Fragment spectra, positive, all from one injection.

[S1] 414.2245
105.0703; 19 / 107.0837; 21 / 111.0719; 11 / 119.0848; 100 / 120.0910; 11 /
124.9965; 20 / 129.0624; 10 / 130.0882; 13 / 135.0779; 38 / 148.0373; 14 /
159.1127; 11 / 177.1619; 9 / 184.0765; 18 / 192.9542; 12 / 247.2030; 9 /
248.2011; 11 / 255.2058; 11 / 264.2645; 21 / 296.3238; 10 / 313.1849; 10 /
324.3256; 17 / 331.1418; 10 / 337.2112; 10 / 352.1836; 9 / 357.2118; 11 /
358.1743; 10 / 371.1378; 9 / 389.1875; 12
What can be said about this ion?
Best ion formula, uncertain: C24H32NO5+. Much of the strong signal is not assigned to this ion. tR 424 s.

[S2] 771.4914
120.9643; 14 / 133.0886; 13 / 170.0900; 15 / 175.0938; 14 / 177.1145; 13 /
184.0711; 100 / 248.2116; 14 / 268.2628; 13 C17H34NO+ / 292.2353; 14 / 335.2555; 12 C21H35O3+ /
341.2957; 13 / 349.2542; 16 / 358.7921; 12 / 360.9455; 15 / 373.1326; 13 /
441.0396; 14 / 455.2765; 18 / 471.2227; 13 / 482.3262; 13 C26H47N2O4P+• / 509.3979; 13 /
513.3945; 15 / 530.7133; 13 / 630.3654; 16 C31H55N2O9P+• / 631.6022; 13 / 632.6603; 13 /
731.3318; 16 / 764.7572; 13 / 771.4813; 79 C40H72N2O10P+ (precursor)
What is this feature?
A weak lead: PS 34:5, C40H68NO10P, [M+NH4]+. This scan alone may not settle the call. tR 427 s.

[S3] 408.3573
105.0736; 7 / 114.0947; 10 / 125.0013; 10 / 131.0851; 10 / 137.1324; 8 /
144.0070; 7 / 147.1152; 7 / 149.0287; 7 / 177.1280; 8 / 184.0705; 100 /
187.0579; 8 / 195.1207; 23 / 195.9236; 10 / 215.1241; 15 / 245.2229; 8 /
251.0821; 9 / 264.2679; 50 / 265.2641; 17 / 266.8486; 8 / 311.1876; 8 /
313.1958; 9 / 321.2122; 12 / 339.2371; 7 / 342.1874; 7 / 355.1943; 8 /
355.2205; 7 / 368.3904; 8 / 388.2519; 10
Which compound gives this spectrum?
By mass alone: 137.1324 C10H17+, 131.0851 C10H11+. tR 481 s.

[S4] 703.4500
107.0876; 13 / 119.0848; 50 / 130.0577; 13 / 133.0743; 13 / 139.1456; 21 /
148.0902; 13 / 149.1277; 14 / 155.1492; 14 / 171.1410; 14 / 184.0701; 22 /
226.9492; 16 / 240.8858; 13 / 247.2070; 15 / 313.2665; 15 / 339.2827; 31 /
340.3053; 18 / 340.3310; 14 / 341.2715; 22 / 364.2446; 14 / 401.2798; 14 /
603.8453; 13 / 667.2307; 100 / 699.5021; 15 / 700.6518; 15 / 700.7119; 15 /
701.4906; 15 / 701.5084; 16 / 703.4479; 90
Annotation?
By mass alone: 149.1277 C6H17N2O2+, 119.0848 C9H11+. tR 634 s.

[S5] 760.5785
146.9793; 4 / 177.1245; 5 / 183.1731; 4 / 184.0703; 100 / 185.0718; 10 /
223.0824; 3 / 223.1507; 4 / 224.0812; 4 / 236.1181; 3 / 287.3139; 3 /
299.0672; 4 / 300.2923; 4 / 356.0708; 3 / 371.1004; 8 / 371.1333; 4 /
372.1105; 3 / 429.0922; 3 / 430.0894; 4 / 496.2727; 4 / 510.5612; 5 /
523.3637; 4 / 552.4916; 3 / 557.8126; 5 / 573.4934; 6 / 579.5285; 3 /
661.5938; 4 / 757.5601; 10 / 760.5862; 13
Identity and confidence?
Best ion formula, uncertain: C42H83NO8P+. tR 648 s.

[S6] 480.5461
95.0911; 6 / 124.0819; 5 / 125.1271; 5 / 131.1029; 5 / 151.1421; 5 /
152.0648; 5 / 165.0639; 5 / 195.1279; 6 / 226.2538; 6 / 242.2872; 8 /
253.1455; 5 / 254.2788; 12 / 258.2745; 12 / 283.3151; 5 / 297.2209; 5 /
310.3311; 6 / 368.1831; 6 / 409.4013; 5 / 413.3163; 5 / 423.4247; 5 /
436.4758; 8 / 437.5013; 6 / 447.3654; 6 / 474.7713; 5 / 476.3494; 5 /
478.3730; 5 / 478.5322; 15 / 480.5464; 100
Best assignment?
Best ion formula, uncertain: C33H70N+. tR 671 s.

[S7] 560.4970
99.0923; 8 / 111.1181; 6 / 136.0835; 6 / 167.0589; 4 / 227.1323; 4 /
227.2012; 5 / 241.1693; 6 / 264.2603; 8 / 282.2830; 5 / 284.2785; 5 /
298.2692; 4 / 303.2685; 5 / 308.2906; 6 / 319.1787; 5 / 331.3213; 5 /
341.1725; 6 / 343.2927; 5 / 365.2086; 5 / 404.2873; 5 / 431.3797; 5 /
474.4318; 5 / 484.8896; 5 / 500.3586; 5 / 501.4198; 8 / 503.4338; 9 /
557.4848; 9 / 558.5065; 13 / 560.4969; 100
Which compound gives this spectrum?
Best ion formula, uncertain: C34H67NNaO3+. Another ion of the same compound would help confirm this. tR 678 s.

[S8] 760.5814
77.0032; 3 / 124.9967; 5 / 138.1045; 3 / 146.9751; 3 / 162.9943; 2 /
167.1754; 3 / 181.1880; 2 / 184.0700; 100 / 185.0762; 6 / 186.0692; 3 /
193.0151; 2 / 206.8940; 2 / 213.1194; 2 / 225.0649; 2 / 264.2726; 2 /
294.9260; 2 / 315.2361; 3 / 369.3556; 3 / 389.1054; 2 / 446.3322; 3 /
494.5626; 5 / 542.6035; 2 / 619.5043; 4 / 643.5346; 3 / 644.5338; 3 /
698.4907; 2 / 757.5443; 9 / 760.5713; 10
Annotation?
Ion formula C42H83NO8P+; adduct and structure open. This scan alone may not settle the call. tR 786 s.

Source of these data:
Source given for the study: Homo sapiens
Acquired on: maXis
Study design: Sputum from cystic fibrosis patients was cultured at different pH values (5 to 8.5) to see how pH changes the sputum metabolome. Each patient sample is compared across the pH series, with uncultured sputum and a control series (Con) also included.
Dose: pH 5
Data set: WinCF pH Experiment Dec 2015
MassIVE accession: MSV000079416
